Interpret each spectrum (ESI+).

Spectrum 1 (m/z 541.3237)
>30%:
125.096 [C8H13O+], 129.066 [C5H9N2O2+], 130.050 [C5H8NO3+], 147.077 [C5H11N2O3+], 271.165 [C13H23N2O4+]
5-30%:
55.055 [C4H7+], 83.061 [C4H7N2+], 84.045 [C4H6NO+], 97.101 [C7H13+], 101.071 [C4H9N2O+], 142.123 [C8H16NO+], 254.139 [C13H20NO4+]
<5%:
253.155 [C13H21N2O3+], 272.168
Annotation: Tentative composition C26H45N4O8+. Likely class: Carboxylic acids and derivatives. Confidence 0.85. Observed at 163 s.

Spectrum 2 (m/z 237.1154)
>30%:
95.086 [C7H11+], 109.101 [C8H13+], 155.107 [C9H15O2+]
5-30%:
58.996 [C2H3S+], 67.055 [C5H7+], 69.070 [C5H9+], 81.070 [C6H9+], 85.029 [C4H5O2+], 86.990 [C3H3OS+], 93.070 [C7H9+], 105.001 [C3H5O2S+], 119.086 [C9H11+], 137.096 [C9H13O+], 162.113
Annotation: C10H21O4S+; most likely C10H20O4S as [M+H]+. No structure assigned. Confidence 0.90. Observed at 152 s.
Structure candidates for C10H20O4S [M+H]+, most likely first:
  7% C[S+]([O-])CCCCCCC(O)CC(=O)O (in silico)
  4% C[S+]([O-])CCCCCC(O)CCC(=O)O (in silico)
  89% none of these

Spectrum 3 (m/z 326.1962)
>30%:
85.029 [C4H5O2+], 123.081 [C8H11O+], 326.196 [precursor]
5-30%:
60.081 [C3H10N+], 93.070 [C7H9+], 95.086 [C7H11+], 144.102 [C7H14NO2+], 145.050 [C6H9O4+], 165.091 [C10H13O2+], 183.102 [C10H15O3+]
<5%:
67.055 [C5H7+], 124.084
Annotation: Tentatively the lipid CAR 10:3;O (C17H27NO5, [M+H]+). Confidence 0.58. Observed at 161 s.

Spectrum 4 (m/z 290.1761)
>30%:
119.086 [C9H11+], 135.117 [C10H15+], 149.133 [C11H17+], 177.128 [C12H17O+], 185.100 [C10H17OS+], 195.138 [C12H19O2+], 227.110 [C12H19O2S+], 273.152 [C14H25O3S+]
5-30%:
71.050 [C4H7O+], 85.029 [C4H5O2+], 133.101 [C10H13+], 159.117 [C12H15+], 213.148 [C12H21O3+], 290.179 [precursor]
Annotation: Tentative composition C14H28NO3S+. Confidence 0.70. Observed at 172 s.

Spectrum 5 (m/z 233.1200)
>30%:
97.065 [C6H9O+], 137.060 [C8H9O2+], 189.091 [C12H13O2+], 215.107 [C14H15O2+], 233.117 [precursor]
5-30%:
81.070 [C6H9+], 86.060, 109.065 [C7H9O+], 109.101 [C8H13+], 127.076 [C7H11O2+], 133.101 [C10H13+], 163.076 [C10H11O2+], 177.091 [C11H13O2+], 191.107 [C12H15O2+]
Annotation: C14H17O3+; most likely C14H16O3 as [M+H]+. No structure assigned. Confidence 0.74. Observed at 162 s.

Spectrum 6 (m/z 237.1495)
>30%:
93.070 [C7H9+], 95.086 [C7H11+], 100.076, 107.086 [C8H11+], 109.101 [C8H13+], 135.081 [C9H11O+], 150.008, 159.117 [C12H15+], 173.133 [C13H17+], 177.128 [C12H17O+], 191.143 [C13H19O+], 201.128 [C14H17O+], 219.138 [C14H19O2+], 237.148 [precursor]
Annotation: C14H21O3+; most likely C14H20O3 as [M+H]+. No structure assigned. Confidence 0.73. Observed at 159 s.
Structure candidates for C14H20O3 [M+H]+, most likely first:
  10% CC(=O)C=C(C)C12OOC(C=C1C)CC2(C)C
  90% none of these

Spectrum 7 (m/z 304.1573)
>30%:
145.101 [C11H13+], 163.112 [C11H15O+], 191.107 [C12H15O2+], 209.118 [C12H17O3+], 227.128 [C12H19O4+], 287.131 [C14H23O4S+]
5-30%:
107.049 [C7H7O+], 121.101 [C9H13+], 131.086 [C10H11+], 135.117 [C10H15+], 149.096 [C10H13O+], 173.096 [C12H13O+], 181.122 [C11H17O2+], 304.158 [precursor]
Annotation: Tentative composition C14H26NO4S+. This scan alone may not settle the call. Confidence 0.86. Observed at 163 s.

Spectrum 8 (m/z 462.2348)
>30%:
85.029 [C4H5O2+], 286.201 [C15H28NO4+]
5-30%:
60.081 [C3H10N+], 97.101 [C7H13+], 227.128 [C12H19O4+], 462.234 [precursor]
<5%:
125.096, 141.018, 444.223
Annotation: C21H36NO10+; most likely C21H35NO10 as [M+H]+. No structure assigned. Likely class: Fatty Acyls. Confidence 0.86. Observed at 152 s.

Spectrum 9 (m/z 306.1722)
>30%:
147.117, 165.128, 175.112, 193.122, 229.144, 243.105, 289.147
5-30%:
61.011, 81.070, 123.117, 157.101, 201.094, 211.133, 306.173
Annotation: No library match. Formula candidates: C14H28NO4S+ (97% of fragment height). Under C14H28NO4S+: peaks explained: 289.147 C14H25O4S+, 243.105 C12H19O3S+, 229.144 C12H21O4+, 211.133 C12H19O3+, 201.094 C10H17O2S+, 193.122 C12H17O2+, 175.112 C12H15O+, 165.128 C11H17O+, 157.101 C12H13+, 147.117 C11H15+, 123.117 C9H15+, 81.070 C6H9+, 61.011 C2H5S+. Neutral losses: NH3 to 289.147. Observed at 174 s.

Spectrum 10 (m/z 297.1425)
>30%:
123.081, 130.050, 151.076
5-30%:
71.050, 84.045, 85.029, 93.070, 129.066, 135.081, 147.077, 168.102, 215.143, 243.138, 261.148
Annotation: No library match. Formula: undetermined. By mass alone: 147.077 C5H11N2O3+, 130.050 C5H8NO3+, 129.066 C5H9N2O2+, 123.081 C8H11O+, 93.070 C7H9+, 85.029 C4H5O2+, 84.045 C4H6NO+, 71.050 C4H7O+. Often a marker: 84.045 (glutamate or glutamine fragment); isomers are possible. Observed at 168 s.

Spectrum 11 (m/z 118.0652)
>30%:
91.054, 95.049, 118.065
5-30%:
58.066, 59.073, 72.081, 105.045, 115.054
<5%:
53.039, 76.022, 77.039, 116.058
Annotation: The ion is C8H8N+. Observed at 155 s.

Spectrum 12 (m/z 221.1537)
>30%:
97.101 [C7H13+], 105.034 [C7H5O+], 125.096 [C8H13O+], 161.133 [C12H17+], 175.028, 193.039, 203.110, 221.154 [precursor]
5-30%:
105.070 [C8H9+], 119.086 [C9H11+], 133.101 [C10H13+], 139.003, 175.148 [C13H19+], 203.143 [C14H19O+]
Annotation: C14H21O2+; most likely C14H20O2 as [M+H]+. No structure assigned. Confidence 0.83. Observed at 165 s.

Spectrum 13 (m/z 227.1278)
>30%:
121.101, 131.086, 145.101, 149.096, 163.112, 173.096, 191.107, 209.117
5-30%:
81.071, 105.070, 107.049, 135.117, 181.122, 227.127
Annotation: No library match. Formula: undetermined. Neutral losses: H2O to 209.117, 2 H2O to 191.107, 3 H2O to 173.096, CH2O2 + H2O to 163.112. By mass alone: 163.112 C11H15O+, 149.096 C10H13O+, 135.117 C10H15+, 121.101 C9H13+, 107.049 C7H7O+, 105.070 C8H9+. Observed at 160 s.

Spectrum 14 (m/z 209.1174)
>30%:
131.086 [C10H11+], 135.044 [C8H7O2+], 145.101 [C11H13+], 149.096 [C10H13O+], 163.112 [C11H15O+], 173.096 [C12H13O+], 191.107 [C12H15O2+], 209.117 [precursor]
5-30%:
79.055 [C6H7+], 93.070 [C7H9+], 95.049 [C6H7O+], 107.049 [C7H7O+], 121.101 [C9H13+], 155.086 [C12H11+]
Annotation: [M+H-H2O]+ of C12H18O4; a weak lead is 12-hydroxyjasmonic acid, O=C(O)CC1CCC(=O)C1CC=CCCO or something close to it. Confidence 0.62. Observed at 151 s.
Structure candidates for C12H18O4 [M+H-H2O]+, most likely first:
  22% 12-hydroxyjasmonic acid, O=C(O)CC1CCC(=O)C1CC=CCCO
  6% 4'-hydroxyjasmonic acid, CC(O)C=CCC1C(=O)CCC1CC(=O)O
  72% none of these

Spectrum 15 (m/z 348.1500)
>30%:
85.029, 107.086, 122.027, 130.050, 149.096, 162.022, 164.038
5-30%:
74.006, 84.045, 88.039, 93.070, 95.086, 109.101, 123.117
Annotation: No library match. Formula: undetermined. By mass alone: 130.050 C5H8NO3+, 123.117 C9H15+, 109.101 C8H13+, 107.086 C8H11+, 95.086 C7H11+, 93.070 C7H9+, 88.039 C3H6NO2+, 85.029 C4H5O2+, 84.045 C4H6NO+. Often a marker: 84.045 (glutamate or glutamine fragment); isomers are possible. Observed at 152 s.

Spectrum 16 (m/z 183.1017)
>30%:
72.081, 81.034 [C5H5O+], 91.054 [C7H7+], 93.070 [C7H9+], 95.086 [C7H11+], 109.101 [C8H13+], 113.964, 119.086 [C9H11+], 137.096 [C9H13O+], 165.091 [C10H13O2+]
5-30%:
67.055 [C5H7+], 81.070 [C6H9+], 123.080 [C8H11O+], 123.117
Annotation: C10H15O3+; most likely C10H14O3 as [M+H]+. No structure assigned. Confidence 0.78. Observed at 171 s.

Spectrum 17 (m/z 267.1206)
>30%:
101.023 [C4H5O3+], 149.096 [C10H13O+], 165.055 [C9H9O3+], 189.091 [C12H13O2+], 203.107, 207.102 [C12H15O3+], 221.118, 231.102, 249.112, 267.122 [precursor]
5-30%:
55.018 [C3H3O+], 130.050, 153.055 [C8H9O3+], 211.060
Annotation: The ion is C12H20NaO5+. This ion alone may not settle the call. Confidence 0.98. Observed at 160 s.

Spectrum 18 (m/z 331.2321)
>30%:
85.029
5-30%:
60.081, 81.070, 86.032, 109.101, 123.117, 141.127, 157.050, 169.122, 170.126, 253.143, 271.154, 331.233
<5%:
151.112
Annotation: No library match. Formula: undetermined. By mass alone: 123.117 C9H15+, 109.101 C8H13+, 85.029 C4H5O2+, 81.070 C6H9+, 60.081 C3H10N+. Often a marker: 85.029 (the acylcarnitine marker); isomers are possible. Observed at 169 s.

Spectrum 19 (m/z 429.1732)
>30%:
235.133 [C14H19O3+], 253.142 [C12H22NaO4+]
5-30%:
151.076 [C9H11O2+], 179.070 [C10H11O3+], 193.123 [C12H17O2+], 197.081 [C10H13O4+], 207.138 [C13H19O2+], 254.145, 429.174 [precursor]
<5%:
85.029 [C4H5O2+], 177.128 [C12H17O+], 189.128 [C13H17O+], 193.086, 217.123 [C14H17O2+]
Annotation: C18H30NaO10+; most likely C18H30O10 as [M+Na]+. No structure assigned. This scan alone may not settle the call. Confidence 0.84. Observed at 168 s.

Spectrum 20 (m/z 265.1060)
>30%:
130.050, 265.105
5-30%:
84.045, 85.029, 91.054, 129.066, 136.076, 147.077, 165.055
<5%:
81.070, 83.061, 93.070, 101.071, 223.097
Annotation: Tentative composition C12H18NaO5+. This scan alone may not settle the call. Much of the strong signal is not assigned to this ion. Observed at 166 s.

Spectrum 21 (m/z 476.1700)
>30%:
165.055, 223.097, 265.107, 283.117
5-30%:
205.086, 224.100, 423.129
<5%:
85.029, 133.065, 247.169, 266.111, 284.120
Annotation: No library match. Formula candidates: C19H30N3O9S+ (93% of fragment height). Observed at 165 s.

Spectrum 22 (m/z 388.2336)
>30%:
85.029 [C4H5O2+], 121.101 [C9H13+], 167.107 [C10H15O2+], 388.233 [precursor]
5-30%:
60.081 [C3H10N+], 107.086 [C8H11+], 131.086 [C10H11+], 144.102 [C7H14NO2+], 149.096 [C10H13O+], 163.112 [C11H15O+], 191.107 [C12H15O2+], 209.117 [C12H17O3+], 227.128 [C12H19O4+], 293.138 [C16H21O5+]
Annotation: Tentatively the lipid CAR 12:2;O3 (C19H33NO7, [M+H]+). Confidence 0.57. Observed at 151 s.

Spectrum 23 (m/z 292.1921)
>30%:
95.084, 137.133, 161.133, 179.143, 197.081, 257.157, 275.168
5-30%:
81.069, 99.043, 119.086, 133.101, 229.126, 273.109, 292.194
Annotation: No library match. Formula: undetermined. By mass alone: 161.133 C12H17+, 137.133 C10H17+, 133.101 C10H13+, 119.086 C9H11+. Observed at 172 s.

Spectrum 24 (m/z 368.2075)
>30%:
85.029 [C4H5O2+], 119.086 [C9H11+], 368.207 [precursor]
5-30%:
60.081 [C3H10N+], 91.054 [C7H7+], 105.070 [C8H9+], 107.049 [C7H7O+], 133.101 [C10H13+], 143.086 [C11H11+], 144.102 [C7H14NO2+], 147.081 [C10H11O+], 161.096 [C11H13O+], 171.081 [C12H11O+], 189.091 [C12H13O2+]
Annotation: Tentatively the lipid CAR 12:4;O2 (C19H29NO6, [M+H]+). Confidence 0.51. Observed at 162 s.

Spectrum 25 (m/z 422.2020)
>30%:
95.086 [C7H11+], 119.086 [C9H11+], 133.101 [C10H13+], 147.117 [C11H15+], 170.060 [C11H8NO+], 175.112 [C12H15O+], 193.123 [C12H17O2+], 211.133 [C12H19O3+]
5-30%:
85.029 [C4H5O2+], 93.070 [C7H9+], 105.070 [C8H9+], 131.086 [C10H11+], 151.112 [C10H15O+], 229.144 [C12H21O4+]
Annotation: Tentative composition C18H32NO10+. Confidence 0.59. Observed at 150 s.

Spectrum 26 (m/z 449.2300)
>30%:
85.029 [C4H5O2+], 227.128 [C12H19O4+], 255.211 [C19H27+], 273.110 [C11H17N2O6+], 449.232 [precursor]
5-30%:
125.096 [C8H13O+], 141.018 [C6H5O4+], 147.117 [C11H15+], 159.117 [C12H15+], 161.133 [C12H17+], 173.133 [C13H17+], 203.143 [C14H19O+], 219.138 [C14H19O2+], 221.154 [C14H21O2+]
Annotation: Tentative composition C20H37N2O7S+. This scan alone may not settle the call. Confidence 0.64. Observed at 170 s.

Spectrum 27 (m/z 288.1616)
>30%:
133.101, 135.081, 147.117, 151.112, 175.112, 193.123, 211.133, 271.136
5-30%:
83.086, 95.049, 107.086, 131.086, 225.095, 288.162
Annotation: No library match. Formula: undetermined. By mass alone: 151.112 C10H15O+, 147.117 C11H15+, 107.086 C8H11+, 95.049 C6H7O+, 83.086 C6H11+. Observed at 161 s.

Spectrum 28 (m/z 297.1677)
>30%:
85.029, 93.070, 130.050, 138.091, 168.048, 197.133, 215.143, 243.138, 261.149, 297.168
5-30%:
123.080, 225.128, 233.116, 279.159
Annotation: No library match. Formula: undetermined. By mass alone: 138.091 C8H12NO+, 93.070 C7H9+, 85.029 C4H5O2+. Observed at 159 s.

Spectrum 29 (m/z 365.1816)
>30%:
135.117 [C10H15+], 153.128 [C10H17O+], 171.138 [C10H19O2+]
5-30%:
69.070 [C5H9+], 81.070 [C6H9+], 85.029 [C4H5O2+], 93.070 [C7H9+], 95.086 [C7H11+], 97.065 [C6H9O+], 107.086 [C8H11+], 109.101 [C8H13+], 113.096 [C7H13O+], 141.019 [C6H5O4+], 197.063
Annotation: C16H29O9+; most likely C16H28O9 as [M+H]+. No structure assigned. Confidence 0.82. Observed at 159 s.

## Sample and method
Species: Homo sapiens
Acquired on: Q Exactive
Run details: extract: methanol; clinical group: healthy; material: urine; method: C18 positive ESI, Q Exactive
Project: Amerindians UrbanizationGradient
